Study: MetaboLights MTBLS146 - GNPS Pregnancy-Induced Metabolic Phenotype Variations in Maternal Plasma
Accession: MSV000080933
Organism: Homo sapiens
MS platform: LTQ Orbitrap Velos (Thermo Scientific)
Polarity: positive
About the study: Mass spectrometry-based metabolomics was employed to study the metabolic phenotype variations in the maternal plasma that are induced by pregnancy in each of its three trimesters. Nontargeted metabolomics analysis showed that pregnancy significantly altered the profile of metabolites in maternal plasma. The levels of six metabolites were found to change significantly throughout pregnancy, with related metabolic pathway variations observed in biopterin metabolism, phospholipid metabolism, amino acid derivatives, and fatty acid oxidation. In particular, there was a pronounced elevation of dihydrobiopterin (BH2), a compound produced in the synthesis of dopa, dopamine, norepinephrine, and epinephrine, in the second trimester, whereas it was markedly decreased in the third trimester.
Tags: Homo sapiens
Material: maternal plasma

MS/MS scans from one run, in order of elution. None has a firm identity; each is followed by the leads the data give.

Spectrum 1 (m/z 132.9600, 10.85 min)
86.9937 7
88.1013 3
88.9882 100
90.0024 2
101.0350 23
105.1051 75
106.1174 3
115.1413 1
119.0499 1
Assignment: Reads as inorganic or metal-containing ion. A better scan would help confirm this.

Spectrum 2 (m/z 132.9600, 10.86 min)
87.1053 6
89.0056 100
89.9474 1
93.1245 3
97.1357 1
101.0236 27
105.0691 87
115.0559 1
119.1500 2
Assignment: Reads as inorganic or metal-containing ion. A better scan would help confirm this.

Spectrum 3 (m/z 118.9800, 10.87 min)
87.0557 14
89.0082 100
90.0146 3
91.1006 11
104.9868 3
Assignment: Reads as inorganic or metal-containing ion. A better scan would help confirm this.

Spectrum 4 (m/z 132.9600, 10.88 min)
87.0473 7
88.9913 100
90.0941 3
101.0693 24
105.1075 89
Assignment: Reads as inorganic or metal-containing ion. A better scan would help confirm this.

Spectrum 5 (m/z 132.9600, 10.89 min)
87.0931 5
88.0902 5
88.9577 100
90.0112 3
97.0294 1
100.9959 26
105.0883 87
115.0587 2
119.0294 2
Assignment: Reads as inorganic or metal-containing ion. A better scan would help confirm this.

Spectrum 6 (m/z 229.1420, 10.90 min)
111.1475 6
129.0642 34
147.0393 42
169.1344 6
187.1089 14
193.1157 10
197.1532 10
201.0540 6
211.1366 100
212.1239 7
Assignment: Ion formula probably C12H21O4+. A better scan would help confirm this. Some main peaks are unassigned, so the spectrum may be mixed.

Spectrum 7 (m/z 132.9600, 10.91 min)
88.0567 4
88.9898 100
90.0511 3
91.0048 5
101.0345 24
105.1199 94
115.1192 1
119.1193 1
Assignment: Reads as inorganic or metal-containing ion. A better scan would help confirm this.

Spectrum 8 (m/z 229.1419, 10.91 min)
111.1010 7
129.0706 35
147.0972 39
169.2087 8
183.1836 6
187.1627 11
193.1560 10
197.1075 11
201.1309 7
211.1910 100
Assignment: Ion formula probably C12H21O4+. A better scan would help confirm this. Some main peaks are unassigned, so the spectrum may be mixed.

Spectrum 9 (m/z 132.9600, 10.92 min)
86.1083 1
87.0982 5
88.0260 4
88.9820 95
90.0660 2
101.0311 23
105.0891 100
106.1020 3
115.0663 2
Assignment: Reads as inorganic or metal-containing ion. A better scan would help confirm this.

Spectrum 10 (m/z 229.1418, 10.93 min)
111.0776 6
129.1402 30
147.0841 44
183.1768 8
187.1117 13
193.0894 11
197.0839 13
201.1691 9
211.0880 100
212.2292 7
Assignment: Ion formula probably C12H21O4+. A better scan would help confirm this. Some main peaks are unassigned, so the spectrum may be mixed.

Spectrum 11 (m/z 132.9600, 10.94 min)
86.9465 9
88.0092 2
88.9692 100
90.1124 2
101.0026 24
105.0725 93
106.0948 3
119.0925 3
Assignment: Reads as inorganic or metal-containing ion. A better scan would help confirm this.

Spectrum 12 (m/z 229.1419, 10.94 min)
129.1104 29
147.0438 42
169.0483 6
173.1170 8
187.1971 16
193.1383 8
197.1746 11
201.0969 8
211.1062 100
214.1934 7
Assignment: Ion formula probably C12H21O4+. A better scan would help confirm this. Some main peaks are unassigned, so the spectrum may be mixed.

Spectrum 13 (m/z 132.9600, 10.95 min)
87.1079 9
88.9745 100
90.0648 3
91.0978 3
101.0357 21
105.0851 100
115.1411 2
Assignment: Reads as inorganic or metal-containing ion. A better scan would help confirm this.

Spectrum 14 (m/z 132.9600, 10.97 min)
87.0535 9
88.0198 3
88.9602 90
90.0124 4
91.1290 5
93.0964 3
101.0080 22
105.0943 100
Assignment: Reads as inorganic or metal-containing ion. A better scan would help confirm this.

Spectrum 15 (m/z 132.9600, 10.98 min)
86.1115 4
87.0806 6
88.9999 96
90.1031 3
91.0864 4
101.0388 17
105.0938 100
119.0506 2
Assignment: Reads as inorganic or metal-containing ion. A better scan would help confirm this.

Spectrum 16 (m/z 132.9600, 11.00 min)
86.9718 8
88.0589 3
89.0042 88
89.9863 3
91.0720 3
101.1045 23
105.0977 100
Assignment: Reads as inorganic or metal-containing ion. A better scan would help confirm this.

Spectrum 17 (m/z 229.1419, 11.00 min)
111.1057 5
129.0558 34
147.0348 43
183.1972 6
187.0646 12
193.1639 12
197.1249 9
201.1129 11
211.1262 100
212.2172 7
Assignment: Ion formula probably C12H21O4+. A better scan would help confirm this. Some main peaks are unassigned, so the spectrum may be mixed.

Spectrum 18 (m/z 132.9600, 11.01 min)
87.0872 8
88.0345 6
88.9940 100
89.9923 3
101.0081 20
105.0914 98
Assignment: Reads as inorganic or metal-containing ion. A better scan would help confirm this.

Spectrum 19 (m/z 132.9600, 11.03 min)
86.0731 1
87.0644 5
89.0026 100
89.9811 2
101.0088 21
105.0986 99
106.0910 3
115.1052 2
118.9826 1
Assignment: Reads as inorganic or metal-containing ion. A better scan would help confirm this.

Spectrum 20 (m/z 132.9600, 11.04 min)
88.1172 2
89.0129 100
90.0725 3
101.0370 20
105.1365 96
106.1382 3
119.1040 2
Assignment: Reads as inorganic or metal-containing ion. A better scan would help confirm this.

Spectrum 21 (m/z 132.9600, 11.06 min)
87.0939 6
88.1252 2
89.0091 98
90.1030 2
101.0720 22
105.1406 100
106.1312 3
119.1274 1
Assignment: Reads as inorganic or metal-containing ion. A better scan would help confirm this.

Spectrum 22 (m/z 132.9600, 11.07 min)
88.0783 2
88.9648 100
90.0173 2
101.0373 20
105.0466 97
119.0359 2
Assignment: Reads as inorganic or metal-containing ion. A better scan would help confirm this.

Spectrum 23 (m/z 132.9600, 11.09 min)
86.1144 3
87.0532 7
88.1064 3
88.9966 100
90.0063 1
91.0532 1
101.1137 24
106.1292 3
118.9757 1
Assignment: Reads as inorganic or metal-containing ion. A better scan would help confirm this.

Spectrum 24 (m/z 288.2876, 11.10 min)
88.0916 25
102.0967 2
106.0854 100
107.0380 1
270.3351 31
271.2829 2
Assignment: Ion formula probably C17H38NO2+.

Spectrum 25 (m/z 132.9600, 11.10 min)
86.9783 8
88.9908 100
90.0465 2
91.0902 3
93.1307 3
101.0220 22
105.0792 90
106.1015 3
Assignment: Reads as inorganic or metal-containing ion. A better scan would help confirm this.

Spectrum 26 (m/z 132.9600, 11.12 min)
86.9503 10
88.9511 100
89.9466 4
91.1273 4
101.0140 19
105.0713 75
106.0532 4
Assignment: Reads as inorganic or metal-containing ion. A better scan would help confirm this.

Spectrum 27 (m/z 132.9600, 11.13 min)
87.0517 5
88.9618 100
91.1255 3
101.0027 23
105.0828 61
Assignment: Reads as inorganic or metal-containing ion. A better scan would help confirm this.

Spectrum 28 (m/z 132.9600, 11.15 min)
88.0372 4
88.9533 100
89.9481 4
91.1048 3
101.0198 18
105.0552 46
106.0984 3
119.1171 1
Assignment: Reads as inorganic or metal-containing ion. A better scan would help confirm this.

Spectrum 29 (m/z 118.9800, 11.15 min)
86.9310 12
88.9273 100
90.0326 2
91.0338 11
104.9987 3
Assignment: Reads as inorganic or metal-containing ion. A better scan would help confirm this.

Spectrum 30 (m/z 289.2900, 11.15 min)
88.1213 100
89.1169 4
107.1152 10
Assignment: Ion formula probably C17H38NO2+. The selected precursor is its M+1 isotope peak.

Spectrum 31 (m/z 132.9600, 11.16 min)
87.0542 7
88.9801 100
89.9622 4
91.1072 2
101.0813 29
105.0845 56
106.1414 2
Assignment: Reads as inorganic or metal-containing ion. A better scan would help confirm this.

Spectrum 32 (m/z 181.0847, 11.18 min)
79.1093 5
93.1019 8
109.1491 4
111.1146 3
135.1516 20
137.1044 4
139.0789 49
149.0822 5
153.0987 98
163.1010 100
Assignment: Ion formula probably C10H13O3+. A better scan would help confirm this. Some main peaks are unassigned, so the spectrum may be mixed.

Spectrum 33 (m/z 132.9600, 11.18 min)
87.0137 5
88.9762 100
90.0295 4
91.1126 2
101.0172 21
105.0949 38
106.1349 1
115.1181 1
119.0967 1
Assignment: Reads as inorganic or metal-containing ion. A better scan would help confirm this.

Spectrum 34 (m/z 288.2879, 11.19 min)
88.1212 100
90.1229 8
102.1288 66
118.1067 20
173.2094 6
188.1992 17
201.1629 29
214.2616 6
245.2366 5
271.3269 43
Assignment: Ion formula probably C17H38NO2+. A better scan would help confirm this. Some main peaks are unassigned, so the spectrum may be mixed.
